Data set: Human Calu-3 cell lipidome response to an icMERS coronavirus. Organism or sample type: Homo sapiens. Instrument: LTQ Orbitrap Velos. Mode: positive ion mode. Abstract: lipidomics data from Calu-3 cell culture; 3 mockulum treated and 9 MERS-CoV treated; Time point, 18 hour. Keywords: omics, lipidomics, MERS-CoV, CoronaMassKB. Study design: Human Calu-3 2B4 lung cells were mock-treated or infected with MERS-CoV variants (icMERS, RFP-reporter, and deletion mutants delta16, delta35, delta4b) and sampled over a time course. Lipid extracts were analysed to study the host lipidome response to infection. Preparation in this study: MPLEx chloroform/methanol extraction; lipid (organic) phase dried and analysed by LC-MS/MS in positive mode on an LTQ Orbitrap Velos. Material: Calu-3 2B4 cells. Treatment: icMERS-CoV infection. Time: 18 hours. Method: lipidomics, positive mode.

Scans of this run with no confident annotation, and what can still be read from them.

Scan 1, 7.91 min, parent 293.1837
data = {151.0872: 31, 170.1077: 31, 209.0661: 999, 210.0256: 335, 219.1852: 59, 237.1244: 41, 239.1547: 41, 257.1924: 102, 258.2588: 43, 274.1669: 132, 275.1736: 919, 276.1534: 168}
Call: Ion formula C16H25N2O3+; adduct and structure open.

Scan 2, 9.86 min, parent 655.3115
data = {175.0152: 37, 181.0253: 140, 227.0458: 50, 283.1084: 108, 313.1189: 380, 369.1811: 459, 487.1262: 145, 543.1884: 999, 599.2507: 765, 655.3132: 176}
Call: Mass differences fit C4H8 to 599.2507. Ranked ion formulas (unconfirmed): C40H44N2NaO5+ 0.20. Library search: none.

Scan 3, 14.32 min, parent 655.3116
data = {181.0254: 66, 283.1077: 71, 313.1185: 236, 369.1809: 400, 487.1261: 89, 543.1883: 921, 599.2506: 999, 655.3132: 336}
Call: Mass differences fit C4H8 to 599.2506. Ranked ion formulas (unconfirmed): C40H44N2NaO5+ 0.20. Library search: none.

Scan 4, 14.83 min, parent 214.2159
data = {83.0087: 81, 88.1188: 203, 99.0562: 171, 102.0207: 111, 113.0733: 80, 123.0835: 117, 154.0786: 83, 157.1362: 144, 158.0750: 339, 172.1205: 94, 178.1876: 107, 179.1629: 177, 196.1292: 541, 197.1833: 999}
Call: Best ion formula, uncertain: C13H28NO+. This scan alone may not settle the call. Much of the strong signal is not assigned to this ion.

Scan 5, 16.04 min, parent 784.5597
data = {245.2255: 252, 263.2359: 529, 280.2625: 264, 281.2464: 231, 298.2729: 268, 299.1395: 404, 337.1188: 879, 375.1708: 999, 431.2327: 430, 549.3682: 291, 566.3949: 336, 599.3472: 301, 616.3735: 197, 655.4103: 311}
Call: Formula: undetermined. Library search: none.

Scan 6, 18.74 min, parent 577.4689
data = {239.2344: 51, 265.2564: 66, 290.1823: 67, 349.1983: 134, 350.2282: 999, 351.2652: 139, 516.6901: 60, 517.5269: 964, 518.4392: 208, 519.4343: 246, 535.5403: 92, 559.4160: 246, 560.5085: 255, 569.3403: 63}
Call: Best ion formula, uncertain: C36H62N2NaO2+. Another ion of the same compound would help confirm this. Much of the strong signal is not assigned to this ion.

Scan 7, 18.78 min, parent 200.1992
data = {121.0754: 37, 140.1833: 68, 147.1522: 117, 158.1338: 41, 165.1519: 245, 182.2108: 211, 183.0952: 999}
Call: Best ion formula, uncertain: C12H26NO+. Much of the strong signal is not assigned to this ion.

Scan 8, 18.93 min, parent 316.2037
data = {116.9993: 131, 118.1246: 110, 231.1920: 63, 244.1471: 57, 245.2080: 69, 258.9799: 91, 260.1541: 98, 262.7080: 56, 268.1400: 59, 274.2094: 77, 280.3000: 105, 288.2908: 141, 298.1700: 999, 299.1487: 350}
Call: Best ion formula, uncertain: C23H26N+. Estimated probability 0.66.
Possible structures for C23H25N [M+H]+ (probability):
  fendiline, CC(NCCC(c1ccccc1)c1ccccc1)c1ccccc1 (10%)
  none of these (90%)
Fragment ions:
  m/z 298.1700 C23H22+•

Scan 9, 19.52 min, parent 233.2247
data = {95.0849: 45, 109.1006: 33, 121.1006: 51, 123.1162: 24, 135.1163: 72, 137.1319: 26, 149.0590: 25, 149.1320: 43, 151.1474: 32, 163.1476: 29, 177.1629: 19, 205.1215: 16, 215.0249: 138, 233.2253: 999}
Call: Ion formula C17H29+; adduct and structure open. Estimated probability 1.00.
Possible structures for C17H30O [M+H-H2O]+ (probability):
  heptadeca-7,9,12-trien-6-ol, CCCCC=CCC=CC=CC(O)CCCCC (15%)
  C=CCCCCCC(O)C=CC=CCCCCC (in silico) (3%)
  none of these (82%)
Fragment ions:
  m/z 95.0849 C7H11+ (C10H18 lost)
  m/z 109.1006 C8H13+ (C9H16 lost)
  m/z 121.1006 C9H13+ (C8H16 lost)
  m/z 123.1162 C9H15+ (C8H14 lost)
  m/z 135.1163 C10H15+ (C7H14 lost)
  m/z 137.1319 C10H17+ (C7H12 lost)
  m/z 149.1320 C11H17+ (C6H12 lost)
  m/z 151.1474 C11H19+ (C6H10 lost)
  m/z 163.1476 C12H19+ (C5H10 lost)
  m/z 177.1629 C13H21+ (C4H8 lost)
  m/z 233.2253 precursor

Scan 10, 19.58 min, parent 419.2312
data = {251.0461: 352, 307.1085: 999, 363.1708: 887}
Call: Tentatively CC(C)(C)c1ccc(OP(=O)(O)Oc2ccccc2C(C)(C)C)c(C(C)(C)C)c1 or a related isomer (C24H35O4P, [M+H]+). Likely class: Organic phosphoric acids and derivatives. Estimated probability 0.50.
Possible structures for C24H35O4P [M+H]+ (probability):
  CC(C)(C)c1ccc(OP(=O)(O)Oc2ccccc2C(C)(C)C)c(C(C)(C)C)c1 (13%)
  CC(C)(C)c1ccc(OP(=O)(O)Oc2ccc(C(C)(C)C)cc2C(C)(C)C)cc1 (in silico) (5%)
  none of these (82%)
Fragment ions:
  m/z 251.0461 C12H12O4P+ (C12H24 lost)
  m/z 307.1085 C16H20O4P+ (C8H16 lost)
  m/z 363.1708 C20H28O4P+ (C4H8 lost)

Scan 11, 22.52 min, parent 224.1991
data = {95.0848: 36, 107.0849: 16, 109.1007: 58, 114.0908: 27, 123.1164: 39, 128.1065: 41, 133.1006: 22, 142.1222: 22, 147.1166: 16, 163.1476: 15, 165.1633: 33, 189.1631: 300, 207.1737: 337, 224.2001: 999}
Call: A weak lead: FA 14:2 amide, C14H25NO, [M+H]+. Estimated probability 0.75.
Fragment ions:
  m/z 95.0848 C7H11+ (C7H15NO lost)
  m/z 107.0849 C8H11+ (C6H15NO lost)
  m/z 109.1007 C8H13+ (C6H13NO lost)
  m/z 114.0908 C6H12NO+ (C8H14 lost)
  m/z 123.1164 C9H15+ (C5H11NO lost)
  m/z 128.1065 C7H14NO+ (C7H12 lost)
  m/z 142.1222 C8H16NO+ (C6H10 lost)
  m/z 147.1166 C11H15+ (C3H11NO lost)
  m/z 163.1476 C12H19+ (C2H7NO lost)
  m/z 165.1633 C12H21+ (C2H5NO lost)
  m/z 189.1631 C14H21+ (H2O + NH3 lost)
  m/z 207.1737 C14H23O+ (NH3 lost)
  m/z 224.2001 precursor

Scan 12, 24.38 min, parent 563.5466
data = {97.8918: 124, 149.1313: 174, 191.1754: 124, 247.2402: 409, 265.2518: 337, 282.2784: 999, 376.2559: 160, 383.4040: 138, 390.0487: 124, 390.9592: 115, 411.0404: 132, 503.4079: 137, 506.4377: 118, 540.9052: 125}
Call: Best ion formula, uncertain: C36H71N2O2+. Estimated probability 0.76.
Fragment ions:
  m/z 149.1313 C11H17+
  m/z 191.1754 C9H23N2O2+
  m/z 247.2402 C18H31+
  m/z 265.2518 C18H33O+
  m/z 282.2784 C18H36NO+

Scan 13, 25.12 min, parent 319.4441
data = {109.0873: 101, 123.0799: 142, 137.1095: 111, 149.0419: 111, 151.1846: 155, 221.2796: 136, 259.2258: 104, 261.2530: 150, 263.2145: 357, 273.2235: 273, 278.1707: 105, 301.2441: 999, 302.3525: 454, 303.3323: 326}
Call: Formula: undetermined. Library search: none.

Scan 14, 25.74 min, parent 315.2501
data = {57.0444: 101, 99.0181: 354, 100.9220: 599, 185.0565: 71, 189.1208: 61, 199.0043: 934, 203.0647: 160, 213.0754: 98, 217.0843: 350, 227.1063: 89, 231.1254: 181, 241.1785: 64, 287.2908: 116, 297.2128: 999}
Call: Small ions: 99.0181 C3H3N2O2+, 57.0444 C2H5N2+. Formula: undetermined. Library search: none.

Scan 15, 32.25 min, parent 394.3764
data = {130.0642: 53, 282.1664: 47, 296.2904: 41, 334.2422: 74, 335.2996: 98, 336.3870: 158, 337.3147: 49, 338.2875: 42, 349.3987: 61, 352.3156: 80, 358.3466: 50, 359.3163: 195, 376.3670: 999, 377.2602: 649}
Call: Mass differences fit H2O to 376.3670. Small ions: 130.0642 C9H8N+. Formula: undetermined. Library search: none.

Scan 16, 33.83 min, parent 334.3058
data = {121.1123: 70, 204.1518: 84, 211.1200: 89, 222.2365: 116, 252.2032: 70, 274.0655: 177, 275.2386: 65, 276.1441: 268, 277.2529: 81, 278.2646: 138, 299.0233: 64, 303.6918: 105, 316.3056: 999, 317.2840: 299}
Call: Best ion formula, uncertain: C20H41NNaO+. Another ion of the same compound would help confirm this. Much of the strong signal is not assigned to this ion.

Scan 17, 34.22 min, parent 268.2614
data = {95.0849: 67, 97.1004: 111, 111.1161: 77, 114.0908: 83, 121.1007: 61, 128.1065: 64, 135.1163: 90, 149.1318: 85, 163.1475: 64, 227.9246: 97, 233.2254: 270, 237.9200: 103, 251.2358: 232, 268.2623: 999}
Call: A weak lead: FA 17:1 amide, C17H33NO, [M+H]+. Estimated probability 0.61.
Fragment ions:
  m/z 95.0849 C7H11+ (C10H23NO lost)
  m/z 97.1004 C7H13+ (C10H21NO lost)
  m/z 111.1161 C8H15+ (C9H19NO lost)
  m/z 114.0908 C6H12NO+ (C11H22 lost)
  m/z 121.1007 C9H13+ (C8H21NO lost)
  m/z 128.1065 C7H14NO+ (C10H20 lost)
  m/z 135.1163 C10H15+ (C7H19NO lost)
  m/z 233.2254 C17H29+ (H2O + NH3 lost)
  m/z 251.2358 C17H31O+ (NH3 lost)
  m/z 268.2623 precursor

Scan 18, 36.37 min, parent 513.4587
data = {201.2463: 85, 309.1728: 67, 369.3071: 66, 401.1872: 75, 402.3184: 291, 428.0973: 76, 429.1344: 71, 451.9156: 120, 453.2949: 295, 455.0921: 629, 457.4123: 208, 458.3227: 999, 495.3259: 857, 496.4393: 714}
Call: Best ion formula, uncertain: C30H61N2O4+.

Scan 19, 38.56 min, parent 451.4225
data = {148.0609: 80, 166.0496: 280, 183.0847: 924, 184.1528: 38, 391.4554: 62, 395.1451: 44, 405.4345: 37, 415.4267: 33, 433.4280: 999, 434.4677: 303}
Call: Ion formula C28H55N2O2+; adduct and structure open. This scan alone may not settle the call. Much of the strong signal is not assigned to this ion.

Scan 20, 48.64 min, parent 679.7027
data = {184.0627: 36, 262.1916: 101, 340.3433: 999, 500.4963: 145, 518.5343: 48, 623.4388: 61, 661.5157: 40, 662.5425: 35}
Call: Ranked ion formulas (unconfirmed): C44H91N2O2+ 0.14. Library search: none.

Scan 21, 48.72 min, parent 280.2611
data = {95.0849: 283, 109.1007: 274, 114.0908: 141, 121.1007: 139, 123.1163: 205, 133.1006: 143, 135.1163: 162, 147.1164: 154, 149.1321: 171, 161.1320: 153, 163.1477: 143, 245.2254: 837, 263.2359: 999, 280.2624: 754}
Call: C18H34NO+; most likely C18H33NO as [M+H]+. No structure assigned. Likely class: Fatty Acyls. Estimated probability 0.88.
Fragment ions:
  m/z 95.0849 C7H11+ (C11H23NO lost)
  m/z 109.1007 C8H13+ (C10H21NO lost)
  m/z 114.0908 C6H12NO+ (C12H22 lost)
  m/z 121.1007 C9H13+ (C9H21NO lost)
  m/z 123.1163 C9H15+ (C9H19NO lost)
  m/z 133.1006 C10H13+ (C8H21NO lost)
  m/z 135.1163 C10H15+ (C8H19NO lost)
  m/z 147.1164 C11H15+ (C7H19NO lost)
  m/z 149.1321 C11H17+ (C7H17NO lost)
  m/z 163.1477 C12H19+ (C6H15NO lost)
  m/z 245.2254 C18H29+ (H2O + NH3 lost)
  m/z 263.2359 C18H31O+ (NH3 lost)
  m/z 280.2624 precursor

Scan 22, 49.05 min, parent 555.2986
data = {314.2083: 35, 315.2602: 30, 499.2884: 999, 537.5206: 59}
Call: Ion formula C36H44O3P+; adduct and structure open. This scan alone may not settle the call. Much of the strong signal is not assigned to this ion.

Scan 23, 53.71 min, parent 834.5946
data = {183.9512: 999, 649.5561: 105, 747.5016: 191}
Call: Best ion formula, uncertain: C48H85NO8P+. Much of the strong signal is not assigned to this ion.

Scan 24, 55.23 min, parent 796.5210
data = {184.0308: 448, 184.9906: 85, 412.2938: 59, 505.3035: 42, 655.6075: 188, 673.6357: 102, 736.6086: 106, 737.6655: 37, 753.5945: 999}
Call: Best ion formula, uncertain: C45H76NNaO7P+. This scan alone may not settle the call. Much of the strong signal is not assigned to this ion.

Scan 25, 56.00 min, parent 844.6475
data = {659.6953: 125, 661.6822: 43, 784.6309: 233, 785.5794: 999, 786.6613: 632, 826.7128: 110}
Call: Mass differences fit C3H9N to 785.5794, C2H4O2 to 784.6309. Formula: undetermined. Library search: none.

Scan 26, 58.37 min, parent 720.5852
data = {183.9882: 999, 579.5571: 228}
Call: Best ion formula, uncertain: C40H83NO7P+. Another ion of the same compound would help confirm this.

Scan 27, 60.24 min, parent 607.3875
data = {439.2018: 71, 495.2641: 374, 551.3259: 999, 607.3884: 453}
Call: Best ion formula, uncertain: C38H56O4P+. Likely class: Organic phosphoric acids and derivatives. Estimated probability 0.69.
Possible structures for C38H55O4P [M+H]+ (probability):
  (2-tert-butylphenyl) bis(2,4-ditert-butylphenyl) phosphate, CC(C)(C)c1ccc(OP(=O)(Oc2ccccc2C(C)(C)C)Oc2ccc(C(C)(C)C)cc2C(C)(C)C)c(C(C)(C)C)c1 (8%)
  CC(C)(C)c1ccc(OP(=O)(Oc2ccc(C(C)(C)C)cc2C(C)(C)C)Oc2ccc(C(C)(C)C)cc2C(C)(C)C)cc1 (in silico) (6%)
  CC(C)(C)CC(C)(C)c1ccc(OP(=O)(Oc2ccc(C(C)(C)C)cc2)Oc2ccc(C(C)(C)CC(C)(C)C)cc2)cc1 (in silico) (3%)
  none of these (83%)
Fragment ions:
  m/z 439.2018 C26H32O4P+ (C12H24 lost)
  m/z 495.2641 C30H40O4P+ (C8H16 lost)
  m/z 551.3259 C34H48O4P+ (C4H8 lost)
  m/z 607.3884 precursor

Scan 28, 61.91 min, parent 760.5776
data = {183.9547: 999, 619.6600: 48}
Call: Best ion formula, uncertain: C42H83NO8P+. Likely class: Glycerophospholipids. Estimated probability 0.72.

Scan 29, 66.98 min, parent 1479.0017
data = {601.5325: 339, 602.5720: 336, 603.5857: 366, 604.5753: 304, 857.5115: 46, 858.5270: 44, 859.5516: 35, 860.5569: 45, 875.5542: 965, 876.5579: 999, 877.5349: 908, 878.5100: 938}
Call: Best ion formula, uncertain: C81H148NaO17P2+. The selected precursor is its M+1 isotope peak.
